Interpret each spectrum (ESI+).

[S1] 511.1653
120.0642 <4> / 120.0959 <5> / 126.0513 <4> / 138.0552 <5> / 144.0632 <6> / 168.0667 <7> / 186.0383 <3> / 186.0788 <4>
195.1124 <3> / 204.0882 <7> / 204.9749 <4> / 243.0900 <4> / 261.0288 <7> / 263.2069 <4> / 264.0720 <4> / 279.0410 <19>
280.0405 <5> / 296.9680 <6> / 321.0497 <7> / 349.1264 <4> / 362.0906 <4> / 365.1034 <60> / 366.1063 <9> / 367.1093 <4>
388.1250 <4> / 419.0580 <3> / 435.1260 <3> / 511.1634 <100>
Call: Ion formula C18H32NaO15+; adduct and structure open. A better scan would help confirm this. Retention 34 s.

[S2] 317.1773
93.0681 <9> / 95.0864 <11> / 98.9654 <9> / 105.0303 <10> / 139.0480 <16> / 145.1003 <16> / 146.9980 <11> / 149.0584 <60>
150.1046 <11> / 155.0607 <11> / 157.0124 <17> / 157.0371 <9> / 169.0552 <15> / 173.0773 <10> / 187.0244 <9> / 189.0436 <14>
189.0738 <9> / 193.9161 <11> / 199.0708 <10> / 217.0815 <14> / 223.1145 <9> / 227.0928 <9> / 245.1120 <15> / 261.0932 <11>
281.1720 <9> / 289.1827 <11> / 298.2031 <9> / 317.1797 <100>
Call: Precursor loses CO to 289.1827. Small ions: 145.1003 C11H13+. Retention 466 s.

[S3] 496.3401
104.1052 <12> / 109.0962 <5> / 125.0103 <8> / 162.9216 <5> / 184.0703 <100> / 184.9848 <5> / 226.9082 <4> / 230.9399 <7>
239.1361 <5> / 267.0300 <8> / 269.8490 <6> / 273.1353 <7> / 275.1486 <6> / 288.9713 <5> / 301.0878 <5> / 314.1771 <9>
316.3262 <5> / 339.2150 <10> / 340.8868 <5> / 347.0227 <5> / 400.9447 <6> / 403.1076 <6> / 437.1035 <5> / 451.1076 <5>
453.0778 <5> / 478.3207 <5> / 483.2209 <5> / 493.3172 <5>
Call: Ion formula C24H51NO7P+; adduct and structure open. Retention 392 s.

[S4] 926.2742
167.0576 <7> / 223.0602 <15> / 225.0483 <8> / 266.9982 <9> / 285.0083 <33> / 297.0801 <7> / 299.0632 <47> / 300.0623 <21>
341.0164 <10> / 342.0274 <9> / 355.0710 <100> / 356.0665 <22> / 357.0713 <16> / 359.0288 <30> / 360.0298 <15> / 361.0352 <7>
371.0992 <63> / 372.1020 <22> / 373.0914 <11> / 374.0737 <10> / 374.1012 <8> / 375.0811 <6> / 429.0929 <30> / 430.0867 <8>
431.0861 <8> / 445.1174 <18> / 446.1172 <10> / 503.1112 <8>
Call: Reads as siloxane background ion. Retention 648 s.

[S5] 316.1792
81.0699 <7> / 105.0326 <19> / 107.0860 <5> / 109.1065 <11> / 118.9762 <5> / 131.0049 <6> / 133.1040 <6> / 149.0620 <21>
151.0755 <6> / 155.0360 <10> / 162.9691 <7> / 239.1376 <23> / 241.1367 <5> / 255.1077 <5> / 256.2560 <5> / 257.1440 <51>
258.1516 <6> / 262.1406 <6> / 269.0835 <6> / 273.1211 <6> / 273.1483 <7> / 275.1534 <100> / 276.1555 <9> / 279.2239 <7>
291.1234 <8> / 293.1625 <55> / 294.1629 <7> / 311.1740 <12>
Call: Small ions: 107.0860 C8H11+, 81.0699 C6H9+. Retention 425 s.

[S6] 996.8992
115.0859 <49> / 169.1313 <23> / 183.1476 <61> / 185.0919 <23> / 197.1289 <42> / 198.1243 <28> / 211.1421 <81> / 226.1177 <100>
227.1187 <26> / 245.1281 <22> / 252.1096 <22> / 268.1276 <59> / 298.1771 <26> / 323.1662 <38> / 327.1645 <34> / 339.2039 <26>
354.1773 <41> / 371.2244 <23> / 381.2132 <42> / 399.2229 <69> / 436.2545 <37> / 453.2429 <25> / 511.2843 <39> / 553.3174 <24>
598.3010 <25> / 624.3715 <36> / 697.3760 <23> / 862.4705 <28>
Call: Best ion formula, uncertain: C64H118NO6+. A better scan would help confirm this. Some main peaks are unassigned, so the spectrum may be mixed. Retention 314 s.

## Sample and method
Sample origin: Homo sapiens
MS platform: maXis
Clinical group: healthy
Method: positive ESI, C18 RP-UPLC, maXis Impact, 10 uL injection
Extract: methanol-water (4:1)
Material: breast milk
MassIVE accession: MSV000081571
